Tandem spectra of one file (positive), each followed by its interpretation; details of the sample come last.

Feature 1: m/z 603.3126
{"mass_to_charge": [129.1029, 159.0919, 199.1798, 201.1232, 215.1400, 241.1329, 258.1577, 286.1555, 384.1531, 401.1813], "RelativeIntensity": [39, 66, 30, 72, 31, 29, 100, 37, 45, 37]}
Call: Fragments with one fitting formula: 159.0919 C10H11N2+, 129.1029 C6H13N2O+. Retention 3.7 min.

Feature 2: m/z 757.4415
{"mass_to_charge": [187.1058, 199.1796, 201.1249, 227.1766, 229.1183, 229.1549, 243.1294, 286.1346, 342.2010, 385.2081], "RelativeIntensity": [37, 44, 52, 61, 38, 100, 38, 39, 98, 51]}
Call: Unassigned. Retention 3.8 min.

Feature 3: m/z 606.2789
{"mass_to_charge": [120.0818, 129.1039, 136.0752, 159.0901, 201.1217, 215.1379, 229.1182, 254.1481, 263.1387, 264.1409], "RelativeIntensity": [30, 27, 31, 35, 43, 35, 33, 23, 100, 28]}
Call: Unassigned. Retention 3.8 min.

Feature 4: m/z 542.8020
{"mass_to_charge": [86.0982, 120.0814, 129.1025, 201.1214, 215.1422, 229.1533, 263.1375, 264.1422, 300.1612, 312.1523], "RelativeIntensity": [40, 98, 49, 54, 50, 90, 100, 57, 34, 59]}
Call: Fragments with one fitting formula: 129.1025 C6H13N2O+, 120.0814 C8H10N+. Retention 3.8 min.

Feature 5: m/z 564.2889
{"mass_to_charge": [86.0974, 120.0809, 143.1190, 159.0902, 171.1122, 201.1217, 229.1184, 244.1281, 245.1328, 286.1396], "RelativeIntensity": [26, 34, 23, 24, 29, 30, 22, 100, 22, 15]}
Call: Fragments with one fitting formula: 120.0809 C8H10N+. Retention 3.9 min.

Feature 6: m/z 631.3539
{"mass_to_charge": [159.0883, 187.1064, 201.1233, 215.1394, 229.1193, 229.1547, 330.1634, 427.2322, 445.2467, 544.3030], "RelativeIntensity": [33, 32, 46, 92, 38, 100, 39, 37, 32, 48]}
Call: Not annotated. Retention 4.0 min.

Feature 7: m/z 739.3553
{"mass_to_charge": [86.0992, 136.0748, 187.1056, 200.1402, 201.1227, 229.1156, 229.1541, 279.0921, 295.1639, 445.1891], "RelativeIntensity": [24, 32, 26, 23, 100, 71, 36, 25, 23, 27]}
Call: Unknown. Retention 4.0 min.

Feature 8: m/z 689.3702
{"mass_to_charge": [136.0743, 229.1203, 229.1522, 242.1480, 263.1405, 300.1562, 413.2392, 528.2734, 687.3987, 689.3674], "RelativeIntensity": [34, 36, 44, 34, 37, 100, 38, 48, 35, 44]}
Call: Unassigned. Retention 4.1 min.

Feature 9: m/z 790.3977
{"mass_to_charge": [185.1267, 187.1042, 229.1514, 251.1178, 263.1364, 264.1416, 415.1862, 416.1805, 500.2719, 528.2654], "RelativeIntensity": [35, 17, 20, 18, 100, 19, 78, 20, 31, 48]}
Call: No confident match or formula. Retention 4.1 min.

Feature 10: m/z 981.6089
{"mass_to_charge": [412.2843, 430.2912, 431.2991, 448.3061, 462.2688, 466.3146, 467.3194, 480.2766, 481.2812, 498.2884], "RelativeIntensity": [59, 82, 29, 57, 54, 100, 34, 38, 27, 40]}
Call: Best ion formula, uncertain: C54H85N4O12+. Another ion of the same compound would help confirm this. Retention 5.0 min.
Assigned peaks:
462.2688 = C22H40NO9+
448.3061 = C26H42NO5+
430.2912 = C21H40N3O6+
412.2843 = C26H38NO3+

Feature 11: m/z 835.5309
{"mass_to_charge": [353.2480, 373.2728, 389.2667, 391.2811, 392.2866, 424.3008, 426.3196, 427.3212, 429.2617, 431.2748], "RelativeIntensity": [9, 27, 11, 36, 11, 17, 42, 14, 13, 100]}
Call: The ion is C48H76NaO10+. A better scan would help confirm this. Retention 5.1 min.
Possible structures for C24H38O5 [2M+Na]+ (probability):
7-Ketodeoxycholic acid, CC(CCC(=O)O)C1CCC2C3C(=O)CC4CC(O)CCC4(C)C3CC(O)C12C: 0.30
not listed: 0.70
Assigned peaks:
391.2811 = C22H40NaO4+
353.2480 = C24H33O2+

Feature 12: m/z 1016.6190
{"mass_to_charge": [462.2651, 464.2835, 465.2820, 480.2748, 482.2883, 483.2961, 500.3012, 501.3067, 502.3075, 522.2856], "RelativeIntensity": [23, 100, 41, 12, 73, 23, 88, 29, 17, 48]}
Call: Best ion formula, uncertain: C52H94N3O12S2+. Another ion of the same compound would help confirm this. Retention 5.3 min.

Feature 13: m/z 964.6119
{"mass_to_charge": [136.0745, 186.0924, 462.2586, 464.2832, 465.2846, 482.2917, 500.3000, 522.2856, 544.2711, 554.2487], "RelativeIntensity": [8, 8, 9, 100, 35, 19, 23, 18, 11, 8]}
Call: No annotation. Retention 5.3 min.

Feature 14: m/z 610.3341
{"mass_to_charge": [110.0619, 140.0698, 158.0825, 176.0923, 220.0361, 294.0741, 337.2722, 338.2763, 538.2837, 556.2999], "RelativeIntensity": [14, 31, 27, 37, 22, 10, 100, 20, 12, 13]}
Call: Best ion formula, uncertain: C28H53NO11P+. Retention 6.3 min.
Assigned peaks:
337.2722 = C21H37O3+
294.0741 = C10H17NO7P+
220.0361 = C7H11NO5P+
176.0923 = C7H14NO4+
140.0698 = C7H10NO2+

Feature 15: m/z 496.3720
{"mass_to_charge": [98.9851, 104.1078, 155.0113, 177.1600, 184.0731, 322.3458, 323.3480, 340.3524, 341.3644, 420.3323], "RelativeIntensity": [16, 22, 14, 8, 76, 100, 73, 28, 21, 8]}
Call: C25H55NO6P+; most likely C25H54NO6P as [M+H]+. No structure assigned. A better scan would help confirm this. Retention 8.1 min.
Possible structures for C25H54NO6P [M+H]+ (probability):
1-O-Hexadecyl-2-O-methyl-rac-glycero-3-phosphocholine, CCCCCCCCCCCCCCCCOCC(COP(=O)([O-])OCC[N+](C)(C)C)OC: 0.29
1-O-hexadecyl-2-C-methyl-3-phosphatidylcholine, CCCCCCCCCCCCCCCCOCC(C)(O)COP(=O)([O-])OCC[N+](C)(C)C: 0.09
not listed: 0.62
Assigned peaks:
322.3458 = C22H44N+
184.0731 = C5H15NO4P+
104.1078 = C5H14NO+
98.9851 = H4O4P+

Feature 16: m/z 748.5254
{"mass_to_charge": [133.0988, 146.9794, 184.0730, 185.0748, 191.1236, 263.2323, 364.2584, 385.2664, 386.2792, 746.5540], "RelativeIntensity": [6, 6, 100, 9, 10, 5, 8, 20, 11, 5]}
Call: Best ion formula, uncertain: C43H75NO7P+. Likely class: Glycerophospholipids. Retention 9.0 min.
Assigned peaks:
386.2792 = C25H38O3+•
184.0730 = C5H15NO4P+

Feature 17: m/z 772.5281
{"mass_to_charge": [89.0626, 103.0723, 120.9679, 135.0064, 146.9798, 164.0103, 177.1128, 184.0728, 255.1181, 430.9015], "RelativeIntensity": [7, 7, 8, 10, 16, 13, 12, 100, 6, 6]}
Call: Best ion formula, uncertain: C45H75NO7P+. Retention 9.9 min.
Assigned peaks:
184.0728 = C5H15NO4P+
164.0103 = C4H7NO4P+
120.9679 = C2H2O4P+

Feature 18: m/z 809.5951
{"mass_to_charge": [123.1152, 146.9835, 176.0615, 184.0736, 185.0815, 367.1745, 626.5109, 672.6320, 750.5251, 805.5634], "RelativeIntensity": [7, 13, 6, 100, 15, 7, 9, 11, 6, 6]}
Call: A weak lead: PS 36:0, C42H82NO10P, [M+NH4]+. Retention 10.8 min.
Assigned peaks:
750.5251 = C39H77NO10P+
367.1745 = C19H27O7+
185.0815 = C9H13O4+
184.0736 = C5H15NO4P+
146.9835 = C4H4O4P+

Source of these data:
Species: Mus musculus
MS platform: maXis 4G
Material: duodenum
Extract: methanol-water (7:3)
Treatment: glycocholic acid gavage
Study: Bile acids gavage experiment
